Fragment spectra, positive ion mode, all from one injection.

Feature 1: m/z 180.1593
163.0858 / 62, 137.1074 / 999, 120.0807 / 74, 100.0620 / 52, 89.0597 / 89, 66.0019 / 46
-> No formula scored well. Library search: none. Retention 2698 s.

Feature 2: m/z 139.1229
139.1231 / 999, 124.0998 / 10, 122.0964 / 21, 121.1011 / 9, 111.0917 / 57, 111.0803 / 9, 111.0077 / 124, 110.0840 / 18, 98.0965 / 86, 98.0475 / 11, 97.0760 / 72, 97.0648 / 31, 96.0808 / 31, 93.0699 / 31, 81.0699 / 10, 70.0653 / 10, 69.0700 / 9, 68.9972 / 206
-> Best ion formula, uncertain: C8H15N2+. Retention 2699 s.

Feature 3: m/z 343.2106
157.0132 / 957 = C6H5O5+, 139.0027 / 999, 111.0077 / 73 = C5H3O3+, 57.0702 / 132 = C4H9+
-> [M+H]+ of C18H30O6; a weak lead is tributyl (Z)-prop-1-ene-1,2,3-tricarboxylate, CCCCOC(=O)C=C(CC(=O)OCCCC)C(=O)OCCCC or something close to it. Class: Carboxylic acids and derivatives. Confidence 0.53. Retention 2699 s.

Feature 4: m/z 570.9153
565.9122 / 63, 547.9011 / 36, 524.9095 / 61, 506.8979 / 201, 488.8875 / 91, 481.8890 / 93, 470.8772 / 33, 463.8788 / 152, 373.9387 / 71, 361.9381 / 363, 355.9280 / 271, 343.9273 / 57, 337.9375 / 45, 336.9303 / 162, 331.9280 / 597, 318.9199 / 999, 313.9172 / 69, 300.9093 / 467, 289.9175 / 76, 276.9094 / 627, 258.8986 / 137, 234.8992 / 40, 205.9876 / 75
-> Likely inorganic or metal-containing ion. Confidence 0.80. Retention 2700 s.

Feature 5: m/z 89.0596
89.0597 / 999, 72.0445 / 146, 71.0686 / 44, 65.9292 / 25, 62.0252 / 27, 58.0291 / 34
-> Best ion formula, uncertain: C4H9O2+. Retention 2700 s.

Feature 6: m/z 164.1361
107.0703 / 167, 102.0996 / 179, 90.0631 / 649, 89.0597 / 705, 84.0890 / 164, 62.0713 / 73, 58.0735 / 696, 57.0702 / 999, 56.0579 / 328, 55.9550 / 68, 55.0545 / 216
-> No formula scored well. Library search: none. Retention 2701 s.

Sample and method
Source: Mus musculus
Mass spectrometer: Thermo Exactive Plus Orbitrap
Time: 9 h
Method: HILIC, positive mode
Genotype: wild type
Material: bone marrow-derived macrophages
Treatment: LPS
Run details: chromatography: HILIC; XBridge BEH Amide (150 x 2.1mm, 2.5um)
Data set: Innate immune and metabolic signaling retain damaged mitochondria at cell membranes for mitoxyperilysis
